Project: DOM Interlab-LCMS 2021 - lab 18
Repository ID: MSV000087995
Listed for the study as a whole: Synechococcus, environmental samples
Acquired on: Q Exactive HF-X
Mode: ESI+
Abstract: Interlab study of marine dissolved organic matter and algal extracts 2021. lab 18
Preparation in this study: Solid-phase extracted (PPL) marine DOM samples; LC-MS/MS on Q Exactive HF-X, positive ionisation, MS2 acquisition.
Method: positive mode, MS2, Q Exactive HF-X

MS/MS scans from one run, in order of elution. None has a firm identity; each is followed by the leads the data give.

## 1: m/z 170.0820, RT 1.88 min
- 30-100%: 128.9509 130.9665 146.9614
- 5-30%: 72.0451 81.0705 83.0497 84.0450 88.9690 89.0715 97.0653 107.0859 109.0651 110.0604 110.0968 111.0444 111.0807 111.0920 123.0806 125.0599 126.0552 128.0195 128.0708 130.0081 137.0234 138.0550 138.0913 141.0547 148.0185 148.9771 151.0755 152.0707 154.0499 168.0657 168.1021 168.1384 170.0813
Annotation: Composition C8H12NO3+; not identified further.

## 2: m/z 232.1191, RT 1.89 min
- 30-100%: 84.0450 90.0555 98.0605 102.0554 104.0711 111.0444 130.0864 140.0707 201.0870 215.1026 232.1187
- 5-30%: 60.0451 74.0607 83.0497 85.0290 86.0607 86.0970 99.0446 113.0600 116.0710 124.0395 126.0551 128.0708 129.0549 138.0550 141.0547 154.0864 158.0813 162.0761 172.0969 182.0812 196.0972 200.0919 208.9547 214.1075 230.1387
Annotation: Tentative composition C10H18NO5+. (p = 0.82).
Peak assignments: 60.0451: C2H6NO+ (C8H12O4 lost); 74.0607: C3H8NO+ (C7H10O4 lost); 83.0497: C5H7O+ (C5H11NO4 lost); 84.0450: C4H6NO+ (C6H12O4 lost); 85.0290: C4H5O2+ (C6H13NO3 lost); 86.0607: C4H8NO+ (C6H10O4 lost); 86.0970: C5H12N+ (C5H6O5 lost); 90.0555: C3H8NO2+ (C7H10O3 lost); 98.0605: C5H8NO+ (C5H10O4 lost); 99.0446: C5H7O2+ (C5H11NO3 lost); 102.0554: C4H8NO2+ (C6H10O3 lost); 104.0711: C4H10NO2+ (C6H8O3 lost); 111.0444: C6H7O2+ (C4H11NO3 lost); 113.0600: C6H9O2+ (C4H9NO3 lost); 116.0710: C5H10NO2+ (C5H8O3 lost); 124.0395: C6H6NO2+ (C4H12O3 lost); 126.0551: C6H8NO2+ (C4H10O3 lost); 128.0708: C6H10NO2+ (C4H8O3 lost); 129.0549: C6H9O3+ (C4H9NO2 lost); 130.0864: C6H12NO2+ (C4H6O3 lost); 138.0550: C7H8NO2+ (C3H10O3 lost); 140.0707: C7H10NO2+ (C3H8O3 lost); 141.0547: C7H9O3+ (C3H9NO2 lost); 154.0864: C8H12NO2+ (C2H6O3 lost); 158.0813: C7H12NO3+ (C3H6O2 lost); 162.0761: C6H12NO4+ (C4H6O lost); 172.0969: C8H14NO3+ (C2H4O2 lost); 182.0812: C9H12NO3+ (CH6O2 lost); 196.0972: C10H14NO3+ (2 H2O lost); 200.0919: C9H14NO4+ (CH4O lost); 214.1075: C10H16NO4+ (H2O lost); 232.1187: C10H18NO5+ (precursor)

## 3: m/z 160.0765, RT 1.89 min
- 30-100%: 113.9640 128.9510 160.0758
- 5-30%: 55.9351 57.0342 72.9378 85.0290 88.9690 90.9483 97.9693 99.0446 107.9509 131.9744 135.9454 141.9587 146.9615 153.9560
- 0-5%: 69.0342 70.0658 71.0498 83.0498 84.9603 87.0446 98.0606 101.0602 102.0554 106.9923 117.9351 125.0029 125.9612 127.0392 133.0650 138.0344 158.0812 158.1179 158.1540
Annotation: Tentative composition C10H10NO+. The call may need more than this one scan. Much of the strong signal is not assigned to this ion.

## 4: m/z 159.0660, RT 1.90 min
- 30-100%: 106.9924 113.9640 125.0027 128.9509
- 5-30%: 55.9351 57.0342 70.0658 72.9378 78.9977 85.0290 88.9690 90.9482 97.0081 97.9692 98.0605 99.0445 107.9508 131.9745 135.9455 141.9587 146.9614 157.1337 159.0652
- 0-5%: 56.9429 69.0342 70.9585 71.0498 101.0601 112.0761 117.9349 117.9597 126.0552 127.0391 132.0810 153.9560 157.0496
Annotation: Tentative composition C7H11O4+. This ion alone may not settle the call. Much of the strong signal is not assigned to this ion.

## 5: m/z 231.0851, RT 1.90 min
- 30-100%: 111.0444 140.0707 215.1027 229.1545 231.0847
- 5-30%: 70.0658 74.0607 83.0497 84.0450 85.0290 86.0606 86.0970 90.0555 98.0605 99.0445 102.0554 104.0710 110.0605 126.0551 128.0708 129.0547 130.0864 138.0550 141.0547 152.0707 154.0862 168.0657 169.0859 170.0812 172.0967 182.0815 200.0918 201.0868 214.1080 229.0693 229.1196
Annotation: Small ions: 110.0605 C6H8NO+, 102.0554 C4H8NO2+, 99.0445 C5H7O2+, 98.0605 C5H8NO+, 90.0555 C3H8NO2+, 86.0606 C4H8NO+, 85.0290 C4H5O2+, 84.0450 C4H6NO+, 83.0497 C5H7O+, 74.0607 C3H8NO+, 70.0658 C4H8N+. No confident formula. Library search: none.

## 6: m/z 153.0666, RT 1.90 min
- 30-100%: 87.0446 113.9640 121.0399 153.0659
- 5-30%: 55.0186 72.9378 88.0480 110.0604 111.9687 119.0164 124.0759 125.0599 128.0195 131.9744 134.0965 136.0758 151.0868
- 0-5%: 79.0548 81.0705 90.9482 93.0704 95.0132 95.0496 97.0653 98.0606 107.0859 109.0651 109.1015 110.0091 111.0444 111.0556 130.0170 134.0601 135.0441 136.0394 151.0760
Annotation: C7H9N2O2+; most likely C7H8N2O2 as [M+H]+. No structure assigned. (p = 0.83).
Peak assignments: 55.0186: C3H3O+ (C4H6N2O lost); 87.0446: C4H7O2+ (C3H2N2 lost); 95.0496: C6H7O+ (CH2N2O lost); 110.0604: C6H8NO+ (HNCO lost); 121.0399: C6H5N2O+ (CH4O lost); 153.0659: C7H9N2O2+ (precursor)

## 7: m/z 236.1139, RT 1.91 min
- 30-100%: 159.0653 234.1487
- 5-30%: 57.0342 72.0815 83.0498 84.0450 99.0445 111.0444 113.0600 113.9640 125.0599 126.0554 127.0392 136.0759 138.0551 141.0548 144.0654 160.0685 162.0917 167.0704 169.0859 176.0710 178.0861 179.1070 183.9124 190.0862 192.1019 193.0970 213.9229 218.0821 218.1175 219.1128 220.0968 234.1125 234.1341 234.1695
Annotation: Tentative composition C9H18NO6+. A better scan would help confirm this.

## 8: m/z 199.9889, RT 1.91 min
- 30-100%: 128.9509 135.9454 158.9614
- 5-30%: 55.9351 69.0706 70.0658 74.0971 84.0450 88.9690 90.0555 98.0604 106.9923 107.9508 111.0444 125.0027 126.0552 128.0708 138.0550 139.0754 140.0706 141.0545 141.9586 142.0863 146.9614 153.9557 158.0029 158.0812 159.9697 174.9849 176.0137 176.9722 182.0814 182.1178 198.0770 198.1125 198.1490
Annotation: Likely iron adduct ion: FeC5H8N2O3+. A better scan would help confirm this. (p = 0.92)

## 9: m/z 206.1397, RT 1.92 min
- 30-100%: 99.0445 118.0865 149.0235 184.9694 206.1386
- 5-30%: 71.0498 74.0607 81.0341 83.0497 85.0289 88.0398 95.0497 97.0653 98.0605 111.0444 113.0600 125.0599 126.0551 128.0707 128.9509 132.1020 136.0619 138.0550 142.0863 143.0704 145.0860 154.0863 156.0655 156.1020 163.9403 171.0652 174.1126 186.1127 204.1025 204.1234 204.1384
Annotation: Tentative composition C9H20NO4+. (p = 0.83).
Peak assignments: 71.0498: C4H7O+ (C5H13NO3 lost); 74.0607: C3H8NO+ (C6H12O3 lost); 81.0341: C5H5O+ (C4H15NO3 lost); 83.0497: C5H7O+ (C4H13NO3 lost); 85.0289: C4H5O2+ (C5H15NO2 lost); 88.0398: C3H6NO2+ (C6H14O2 lost); 95.0497: C6H7O+ (C3H13NO3 lost); 97.0653: C6H9O+ (C3H11NO3 lost); 98.0605: C5H8NO+ (C4H12O3 lost); 99.0445: C5H7O2+ (C4H13NO2 lost); 111.0444: C6H7O2+ (C3H13NO2 lost); 113.0600: C6H9O2+ (C3H11NO2 lost); 118.0865: C5H12NO2+ (C4H8O2 lost); 125.0599: C7H9O2+ (C2H11NO2 lost); 126.0551: C6H8NO2+ (C3H12O2 lost); 128.0707: C6H10NO2+ (C3H10O2 lost); 132.1020: C6H14NO2+ (C3H6O2 lost); 142.0863: C7H12NO2+ (C2H8O2 lost); 143.0704: C7H11O3+ (C2H9NO lost); 145.0860: C7H13O3+ (C2H7NO lost); 154.0863: C8H12NO2+ (CH8O2 lost); 156.1020: C8H14NO2+ (CH6O2 lost); 174.1126: C8H16NO3+ (CH4O lost); 206.1386: C9H20NO4+ (precursor)

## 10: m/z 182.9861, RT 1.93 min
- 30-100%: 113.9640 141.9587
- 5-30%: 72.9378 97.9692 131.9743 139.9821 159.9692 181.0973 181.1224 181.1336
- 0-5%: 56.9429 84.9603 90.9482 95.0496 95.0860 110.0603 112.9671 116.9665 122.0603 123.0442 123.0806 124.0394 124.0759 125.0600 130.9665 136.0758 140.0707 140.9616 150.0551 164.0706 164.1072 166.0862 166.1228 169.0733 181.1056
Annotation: Likely inorganic or metal-containing ion. (p = 0.80)

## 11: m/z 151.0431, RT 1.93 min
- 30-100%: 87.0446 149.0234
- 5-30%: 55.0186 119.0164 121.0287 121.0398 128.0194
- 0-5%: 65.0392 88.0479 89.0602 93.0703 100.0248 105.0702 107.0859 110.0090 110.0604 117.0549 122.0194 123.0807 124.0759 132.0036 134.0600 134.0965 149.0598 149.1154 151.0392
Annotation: C5H11O3S+; most likely C5H10O3S as [M+H]+. No structure assigned.

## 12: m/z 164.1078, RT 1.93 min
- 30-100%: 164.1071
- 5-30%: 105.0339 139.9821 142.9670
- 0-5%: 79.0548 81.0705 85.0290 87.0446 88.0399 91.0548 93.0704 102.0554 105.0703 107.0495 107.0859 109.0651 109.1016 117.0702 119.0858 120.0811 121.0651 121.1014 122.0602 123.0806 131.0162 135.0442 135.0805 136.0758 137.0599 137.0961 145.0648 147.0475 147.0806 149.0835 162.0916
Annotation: C10H14NO+; most likely C10H13NO as [M+H]+. No structure assigned. (p = 0.82).
Peak assignments: 79.0548: C6H7+ (C4H7NO lost); 81.0705: C6H9+ (C4H5NO lost); 91.0548: C7H7+ (C3H7NO lost); 93.0704: C7H9+ (C3H5NO lost); 105.0339: C7H5O+ (C3H9N lost); 105.0703: C8H9+ (C2H5NO lost); 107.0495: C7H7O+ (C3H7N lost); 107.0859: C8H11+ (C2H3NO lost); 109.0651: C7H9O+ (C3H5N lost); 109.1016: C8H13+ (C2HNO lost); 117.0702: C9H9+ (CH5NO lost); 119.0858: C9H11+ (CH3NO lost); 120.0811: C8H10N+ (C2H4O lost); 121.0651: C8H9O+ (C2H5N lost); 121.1014: C9H13+ (HNCO lost); 122.0602: C7H8NO+ (C3H6 lost); 123.0806: C8H11O+ (C2H3N lost); 135.0805: C9H11O+ (CH3N lost); 136.0758: C8H10NO+ (C2H4 lost); 137.0961: C9H13O+ (HCN lost); 147.0806: C10H11O+ (NH3 lost); 149.0835: C9H11NO+•; 164.1071: C10H14NO+ (precursor)

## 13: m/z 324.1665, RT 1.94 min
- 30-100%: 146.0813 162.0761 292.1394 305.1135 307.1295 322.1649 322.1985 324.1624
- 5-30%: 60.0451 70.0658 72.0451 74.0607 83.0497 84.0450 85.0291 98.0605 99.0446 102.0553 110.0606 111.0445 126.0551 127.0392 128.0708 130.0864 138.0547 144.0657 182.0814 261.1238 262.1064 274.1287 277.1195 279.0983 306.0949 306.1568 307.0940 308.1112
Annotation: C13H26NO8+; most likely C13H25NO8 as [M+H]+. No structure assigned. Likely class: Organooxygen compounds. (p = 0.94).
Peak assignments: 60.0451: C2H6NO+; 70.0658: C4H8N+; 72.0451: C3H6NO+; 74.0607: C3H8NO+; 83.0497: C5H7O+; 84.0450: C4H6NO+; 85.0291: C4H5O2+; 98.0605: C5H8NO+; 99.0446: C5H7O2+; 102.0553: C4H8NO2+; 110.0606: C6H8NO+; 111.0445: C6H7O2+; 126.0551: C6H8NO2+ (C7H18O6 lost); 127.0392: C6H7O3+ (C7H19NO5 lost); 128.0708: C6H10NO2+ (C7H16O6 lost); 130.0864: C6H12NO2+ (C7H14O6 lost); 138.0547: C7H8NO2+ (C6H18O6 lost); 144.0657: C6H10NO3+ (C7H16O5 lost); 146.0813: C6H12NO3+ (C7H14O5 lost); 162.0761: C6H12NO4+ (C7H14O4 lost); 274.1287: C12H20NO6+ (CH6O2 lost); 292.1394: C12H22NO7+ (CH4O lost); 306.1568: C13H24NO7+ (H2O lost); 324.1624: C13H26NO8+ (precursor)

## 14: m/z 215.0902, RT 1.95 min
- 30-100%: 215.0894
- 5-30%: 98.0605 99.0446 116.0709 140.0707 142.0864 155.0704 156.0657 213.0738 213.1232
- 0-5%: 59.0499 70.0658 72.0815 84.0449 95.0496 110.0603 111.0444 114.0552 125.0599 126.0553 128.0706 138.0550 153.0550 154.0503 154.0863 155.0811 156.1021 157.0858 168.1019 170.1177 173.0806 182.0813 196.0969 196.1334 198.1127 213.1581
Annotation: Small ions: 99.0446 C5H7O2+, 98.0605 C5H8NO+, 95.0496 C6H7O+, 84.0449 C4H6NO+, 72.0815 C4H10N+, 70.0658 C4H8N+, 59.0499 C3H7O+. No confident formula. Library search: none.

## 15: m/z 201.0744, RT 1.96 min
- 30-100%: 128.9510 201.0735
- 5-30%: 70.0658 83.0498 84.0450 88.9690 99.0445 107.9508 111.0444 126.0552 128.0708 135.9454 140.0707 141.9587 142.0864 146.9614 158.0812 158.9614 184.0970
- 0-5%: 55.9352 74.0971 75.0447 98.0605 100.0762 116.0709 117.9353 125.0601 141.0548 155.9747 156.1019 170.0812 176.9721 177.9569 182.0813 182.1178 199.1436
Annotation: Tentative composition C7H14NaO5+. The call may need more than this one scan.

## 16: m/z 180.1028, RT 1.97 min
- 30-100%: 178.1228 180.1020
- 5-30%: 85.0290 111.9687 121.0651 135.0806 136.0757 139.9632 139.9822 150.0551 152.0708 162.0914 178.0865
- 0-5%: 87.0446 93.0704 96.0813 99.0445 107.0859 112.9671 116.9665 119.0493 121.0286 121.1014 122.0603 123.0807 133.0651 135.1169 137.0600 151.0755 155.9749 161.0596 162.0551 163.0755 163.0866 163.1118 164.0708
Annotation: Composition C10H14NO2+; not identified further. (p = 0.99).
Peak assignments: 85.0290: C4H5O2+ (C6H9N lost); 87.0446: C4H7O2+ (C6H7N lost); 93.0704: C7H9+ (C3H5NO2 lost); 96.0813: C6H10N+ (C4H4O2 lost); 99.0445: C5H7O2+ (C5H7N lost); 107.0859: C8H11+ (C2H3NO2 lost); 119.0493: C8H7O+ (C2H7NO lost); 121.0286: C7H5O2+ (C3H9N lost); 121.0651: C8H9O+ (C2H5NO lost); 121.1014: C9H13+ (CHNO2 lost); 122.0603: C7H8NO+ (C3H6O lost); 123.0807: C8H11O+ (C2H3NO lost); 133.0651: C9H9O+ (CH5NO lost); 135.0806: C9H11O+ (CH3NO lost); 136.0757: C8H10NO+ (C2H4O lost); 137.0600: C8H9O2+ (C2H5N lost); 150.0551: C8H8NO2+ (C2H6 lost); 151.0755: C9H11O2+ (CH3N lost); 152.0708: C8H10NO2+ (C2H4 lost); 162.0914: C10H12NO+ (H2O lost); 163.0755: C10H11O2+ (NH3 lost); 164.0708: C9H10NO2+ (CH4 lost); 180.1020: C10H14NO2+ (precursor)
